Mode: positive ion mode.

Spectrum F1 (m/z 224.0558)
above 50% of base peak	162.0546 [C9H8NO2+]
20-50%	134.0597 [C8H8NO+] / 144.0436 [C9H6NO+]
5-20%	106.0651 [C7H8N+] / 116.0491 [C8H6N+] / 163.0575 / 164.0338 [C8H6NO3+] / 178.0716
below 5%	89.0385 / 108.0479 / 120.0791 / 135.0302 / 136.0403 / 145.0471 / 161.0466
Ion C10H10NO5+, likely [M+H]+ of C10H9NO5; structure open. This scan alone may not settle the call. Eluted at 34 s.
Ranked candidates for C10H9NO5 [M+H]+: 2,3-dihydro-3,5-dihydroxy-2-oxo-3-indoleacetic acid, O=C(O)CC1(O)C(=O)Nc2ccc(O)cc21: 37%; not listed: 63%

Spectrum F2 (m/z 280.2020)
above 50% of base peak	235.1804 [C14H23N2O+]
20-50%	151.1223 [C9H15N2+] / 236.1824 / 280.2024 [precursor]
5-20%	110.0708 [C5H8N3+] / 120.0806 [C8H10N+] / 219.1850 [C14H23N2+] / 236.2120 [C14H26N3+]
below 5%	84.0816 [C5H10N+] / 130.0858 / 136.0611 / 136.0769 / 149.1069 [C9H13N2+] / 150.1126 / 152.1255 / 158.0581 / 177.1378 [C11H17N2+] / 220.1851
Composition C15H26N3O2+; not identified further. This scan alone may not settle the call. Eluted at 39 s.

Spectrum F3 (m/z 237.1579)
above 50% of base peak	107.0490 [C7H7O+]
20-50%	220.1355
5-20%	84.0811 [C5H10N+] / 123.0804 [C8H11O+] / 129.1011 [C6H13N2O+] / 137.0943 / 146.0954 [C10H12N+] / 161.0935 / 175.1178 / 192.0865
Best ion formula, uncertain: C13H21N2O2+. This scan alone may not settle the call. Eluted at 61 s.
Ranked candidates for C13H20N2O2 [M+H]+: N-(4-aminobutyl)-3-(4-hydroxyphenyl)propanimidic acid, NCCCCNC(=O)CCc1ccc(O)cc1: 24%; not listed: 76%

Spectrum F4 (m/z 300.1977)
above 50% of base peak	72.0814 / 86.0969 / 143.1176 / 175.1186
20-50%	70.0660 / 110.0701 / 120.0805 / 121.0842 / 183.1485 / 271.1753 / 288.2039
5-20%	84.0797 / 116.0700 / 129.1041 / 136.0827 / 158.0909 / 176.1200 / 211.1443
Fragments with one fitting formula: 120.0805 C8H10N+, 116.0700 C5H10NO2+, 86.0969 C5H12N+, 84.0797 C5H10N+, 72.0814 C4H10N+, 70.0660 C4H8N+. Eluted at 166 s.

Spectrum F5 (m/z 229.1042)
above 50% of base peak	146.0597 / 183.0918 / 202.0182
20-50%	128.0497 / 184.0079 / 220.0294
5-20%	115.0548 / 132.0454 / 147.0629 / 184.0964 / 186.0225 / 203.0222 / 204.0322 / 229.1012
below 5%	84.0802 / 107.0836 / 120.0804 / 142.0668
Probably not a sample metabolite as such: calcium adduct ion, CaC9H21N2S+. Eluted at 171 s.

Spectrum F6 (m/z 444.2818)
above 50% of base peak	121.0646 [C8H9O+]
20-50%	86.0967 [C5H12N+] / 120.0809 [C8H10N+] / 136.0748 [C8H10NO+] / 200.1055 / 213.0422 / 231.0533
5-20%	70.0667 / 84.0811 [C5H10N+] / 110.0709 [C5H8N3+] / 129.1033 [C6H13N2O+] / 135.1157 [C10H15+] / 183.0773 [C8H11N2O3+] / 187.1085 [C8H15N2O3+] / 215.1371 / 229.1545 [C11H21N2O3+] / 243.1341 [C11H19N2O4+] / 249.0648
Ion C20H38N5O6+, likely [M+H]+ of C20H37N5O6; structure open. This scan alone may not settle the call. Eluted at 191 s.

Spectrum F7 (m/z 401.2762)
above 50% of base peak	187.1449 [C9H19N2O2+]
20-50%	86.0967 [C5H12N+]
5-20%	101.0723 / 110.0719 [C5H8N3+] / 120.0811 [C8H10N+] / 130.0861 [C6H12NO2+] / 132.1019 [C6H14NO2+] / 142.1228 [C8H16NO+] / 143.1182 [C7H15N2O+] / 171.1132 [C8H15N2O2+] / 188.1471 / 189.1222 [C8H17N2O3+] / 215.1389 [C10H19N2O3+]
below 5%	116.0679 / 157.1344 [C8H17N2O+] / 159.0914 [C10H11N2+] / 169.1344 [C9H17N2O+] / 175.1196 [C6H15N4O2+]
Best ion formula, uncertain: C19H37N4O5+. Eluted at 197 s.

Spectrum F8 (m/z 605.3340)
above 50% of base peak	244.1297 [C10H18N3O4+]
20-50%	187.1447 [C9H19N2O2+] / 215.1399 [C10H19N2O3+]
5-20%	120.0803 [C8H10N+] / 130.0502 [C5H8NO3+] / 147.0756 [C5H11N2O3+] / 217.1352 / 227.1030 [C10H15N2O4+] / 229.1537 [C11H21N2O3+] / 236.1117 [C9H18NO6+] / 245.1313 / 265.1562 [C14H21N2O3+] / 295.1645 [C15H23N2O4+] / 313.1781 / 331.1891 / 341.1700 [C16H25N2O6+] / 349.1955 [C15H29N2O7+] / 391.1975 [C18H31O9+]
Best ion formula, uncertain: C27H49N4O11+. This scan alone may not settle the call. Eluted at 201 s.

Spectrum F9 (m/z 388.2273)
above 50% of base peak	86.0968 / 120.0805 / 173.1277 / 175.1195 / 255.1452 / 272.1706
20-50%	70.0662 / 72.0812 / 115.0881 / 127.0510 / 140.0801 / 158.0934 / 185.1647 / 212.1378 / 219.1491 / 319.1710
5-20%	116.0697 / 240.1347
Fragments with one fitting formula: 120.0805 C8H10N+, 116.0697 C5H10NO2+, 86.0968 C5H12N+, 72.0812 C4H10N+, 70.0662 C4H8N+. Eluted at 202 s.

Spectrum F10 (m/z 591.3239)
above 50% of base peak	229.1546 [C11H21N2O3+] / 279.1331 [C14H19N2O4+] / 281.1510 / 299.1604 [C14H23N2O5+] / 309.1451 [C15H21N2O5+] / 317.1704 [C14H25N2O6+] / 327.1541 [C15H23N2O6+]
20-50%	116.0707 [C5H10NO2+] / 173.1279 [C8H17N2O2+] / 204.0870 [C8H14NO5+] / 251.1375 [C13H19N2O3+] / 345.1651 [C15H25N2O7+] / 392.2161 / 422.2263
5-20%	86.0971 [C5H12N+] / 282.1529 / 335.1852 [C19H27O5+] / 440.2403 [C21H34N3O7+]
Ion C26H47N4O11+, likely [M+H]+ of C26H46N4O11; structure open. Eluted at 204 s.

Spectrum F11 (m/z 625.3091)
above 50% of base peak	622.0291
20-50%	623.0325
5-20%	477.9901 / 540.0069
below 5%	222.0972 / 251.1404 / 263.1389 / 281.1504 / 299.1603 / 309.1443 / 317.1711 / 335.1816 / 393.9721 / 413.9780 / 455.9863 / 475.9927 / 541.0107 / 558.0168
Ion C29H45N4O11+, likely [M+H]+ of C29H44N4O11; structure open. Some main peaks are unassigned, so the spectrum may be mixed. Eluted at 216 s.

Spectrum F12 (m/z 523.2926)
above 50% of base peak	120.0802 [C8H10N+] / 263.1394 [C14H19N2O3+]
20-50%	86.0970 [C5H12N+] / 116.0730 / 183.1512 / 233.1651 [C14H21N2O+] / 264.1422
5-20%	133.1001 [C10H13+] / 136.0755 [C8H10NO+] / 166.0856 [C9H12NO2+] / 199.1471 [C15H19+] / 211.1439 [C11H19N2O2+] / 239.1125 [C10H15N4O3+] / 251.1412 / 257.1248 [C10H17N4O4+] / 261.1567 / 371.2557 / 429.2575
Ion C29H39N4O5+, likely [M+H]+ of C29H38N4O5; structure open. This scan alone may not settle the call. Eluted at 251 s.
Ranked candidates for C29H38N4O5 [M+H]+: CCC(C)C(NC(=O)C(N)Cc1ccccc1)C(=O)N1CCCC1C(=O)NC(Cc1ccccc1)C(=O)O (in silico): 9%; CC(C)CC(NC(=O)C(N)Cc1ccccc1)C(=O)N1CCCC1C(=O)NC(Cc1ccccc1)C(=O)O (in silico): 8%; not listed: 83%

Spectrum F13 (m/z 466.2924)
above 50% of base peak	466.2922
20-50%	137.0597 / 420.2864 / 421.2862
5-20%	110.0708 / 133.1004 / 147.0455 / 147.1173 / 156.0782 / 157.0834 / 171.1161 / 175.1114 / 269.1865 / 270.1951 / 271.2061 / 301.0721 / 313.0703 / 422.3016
Losses from the precursor: CO2 to 422.3016, CH2O2 to 420.2864. Fragments with one fitting formula: 147.1173 C11H15+. Eluted at 258 s.

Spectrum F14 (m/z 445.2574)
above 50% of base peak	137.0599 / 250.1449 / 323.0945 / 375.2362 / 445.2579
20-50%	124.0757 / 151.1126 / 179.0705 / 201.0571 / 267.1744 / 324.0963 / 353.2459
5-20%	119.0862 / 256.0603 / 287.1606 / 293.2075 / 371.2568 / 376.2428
Best ion formula, uncertain: C24H38NaO6+. This ion alone may not settle the call. Some main peaks are unassigned, so the spectrum may be mixed. Eluted at 265 s.

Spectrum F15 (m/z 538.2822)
above 50% of base peak	148.0040 / 463.2897 / 484.2510 / 535.3092
20-50%	395.2572 / 413.2682 / 502.2588 / 520.2703 [C26H43NNaO6S+] / 536.3162
5-20%	135.1169 [C10H15+] / 233.1283 / 337.2520 / 359.2370 / 396.2608 / 414.2711 / 464.2914 / 485.2524 / 503.2632
Composition C26H45NNaO7S+; not identified further. Eluted at 274 s.

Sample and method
Organism: Mus musculus
Instrument: maXis
Preparation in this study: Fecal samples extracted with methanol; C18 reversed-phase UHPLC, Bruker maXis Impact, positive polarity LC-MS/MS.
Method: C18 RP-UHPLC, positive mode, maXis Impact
Material: feces
Extract: methanol
Data set: SEED Mouse Fecal
